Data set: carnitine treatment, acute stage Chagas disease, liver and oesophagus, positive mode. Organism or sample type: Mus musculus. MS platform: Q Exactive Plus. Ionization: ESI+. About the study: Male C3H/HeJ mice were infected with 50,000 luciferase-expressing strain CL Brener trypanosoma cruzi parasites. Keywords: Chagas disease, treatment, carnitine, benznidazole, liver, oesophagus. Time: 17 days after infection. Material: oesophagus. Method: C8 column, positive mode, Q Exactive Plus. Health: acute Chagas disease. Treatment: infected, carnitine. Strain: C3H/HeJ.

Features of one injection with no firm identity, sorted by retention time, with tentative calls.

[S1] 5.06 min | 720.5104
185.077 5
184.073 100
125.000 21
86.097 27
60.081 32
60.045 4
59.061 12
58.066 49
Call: Low-mass fragments fit 86.097 C5H12N+, 60.081 C3H10N+, 59.061 C2H7N2+, 58.066 C3H8N+. Formula: undetermined. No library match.

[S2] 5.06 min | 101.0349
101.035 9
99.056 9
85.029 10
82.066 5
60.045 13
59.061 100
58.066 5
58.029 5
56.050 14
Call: Ion C3H5N2O2+, likely [M+H]+ of C3H4N2O2; structure open. Some main peaks are unassigned, so the spectrum may be mixed.

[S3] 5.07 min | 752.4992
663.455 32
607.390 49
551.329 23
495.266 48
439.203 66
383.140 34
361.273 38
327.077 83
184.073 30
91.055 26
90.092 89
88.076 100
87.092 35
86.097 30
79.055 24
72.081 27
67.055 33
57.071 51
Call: Low-mass fragments fit 91.055 C7H7+, 90.092 C4H12NO+, 88.076 C4H10NO+, 87.092 C4H11N2+, 86.097 C5H12N+, 79.055 C6H7+, 72.081 C4H10N+, 67.055 C5H7+, 57.071 C4H9+. Often a marker: 91.055 (benzyl or tropylium); isomers are possible. Formula: undetermined. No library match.

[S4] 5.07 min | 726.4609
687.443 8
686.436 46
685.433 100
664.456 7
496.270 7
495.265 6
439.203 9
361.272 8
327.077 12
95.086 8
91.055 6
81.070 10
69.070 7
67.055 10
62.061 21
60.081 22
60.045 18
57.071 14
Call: Low-mass fragments fit 95.086 C7H11+, 91.055 C7H7+, 81.070 C6H9+, 69.070 C5H9+, 67.055 C5H7+, 62.061 C2H8NO+, 60.081 C3H10N+, 60.045 C2H6NO+, 57.071 C4H9+. Formula: undetermined. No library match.

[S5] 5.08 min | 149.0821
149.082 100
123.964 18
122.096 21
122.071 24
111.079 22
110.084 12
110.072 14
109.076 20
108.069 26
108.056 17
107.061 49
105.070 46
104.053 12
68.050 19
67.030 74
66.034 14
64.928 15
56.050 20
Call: Ion C7H9N4+, likely [M+H]+ of C7H8N4; structure open.
Candidates for C7H8N4 [M+H]+, with the chance of each: (4,6-Dimethylpyrimidin-2-yl)cyanamide, Cc1cc(C)nc(NC#N)n1, p=12%; 5,7-dimethyl-[1,2,4]triazolo[1,5-a]pyrimidine, Cc1cc(C)n2ncnc2n1, p=5%; (2,6-dimethylpyrimidin-4-yl)cyanamide, Cc1cc(NC#N)nc(C)n1, p=4%; none of these, p=79%
Annotated peaks: 149.082: C7H9N4+ (precursor); 122.071: C6H8N3+; 110.072: C5H8N3+; 109.076: C6H9N2+; 108.069: C6H8N2+•; 108.056: C5H6N3+; 107.061: C6H7N2+; 68.050: C4H6N+; 67.030: C3H3N2+; 66.034: C4H4N+; 56.050: C3H6N+

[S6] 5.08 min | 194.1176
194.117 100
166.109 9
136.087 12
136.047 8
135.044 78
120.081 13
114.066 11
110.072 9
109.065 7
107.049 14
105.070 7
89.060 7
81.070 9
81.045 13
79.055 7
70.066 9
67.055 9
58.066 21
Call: Ion C11H16NO2+, likely [M+H]+ of C11H15NO2; structure open.
Annotated peaks: 194.117: C11H16NO2+ (precursor); 135.044: C8H7O2+; 120.081: C8H10N+; 109.065: C7H9O+; 107.049: C7H7O+; 105.070: C8H9+; 81.070: C6H9+; 79.055: C6H7+; 70.066: C4H8N+; 67.055: C5H7+; 58.066: C3H8N+

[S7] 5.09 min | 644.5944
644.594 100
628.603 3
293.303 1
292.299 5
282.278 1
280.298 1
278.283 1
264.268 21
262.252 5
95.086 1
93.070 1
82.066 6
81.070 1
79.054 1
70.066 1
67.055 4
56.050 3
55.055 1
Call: Tentatively the lipid Cer 40:1;O2 (C40H79NO3, [M+Na]+).
Annotated peaks: 644.594: C40H79NNaO3+ (precursor); 264.268: C16H35NNa+; 262.252: C18H32N+; 95.086: C7H11+; 93.070: C7H9+; 82.066: C5H8N+; 81.070: C6H9+; 79.054: C6H7+; 70.066: C4H8N+; 67.055: C5H7+; 56.050: C3H6N+; 55.055: C4H7+

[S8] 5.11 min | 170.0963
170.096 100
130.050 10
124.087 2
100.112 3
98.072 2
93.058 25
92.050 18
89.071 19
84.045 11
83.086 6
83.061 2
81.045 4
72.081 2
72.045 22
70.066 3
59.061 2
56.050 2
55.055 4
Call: Composition C12H12N+; not identified further.
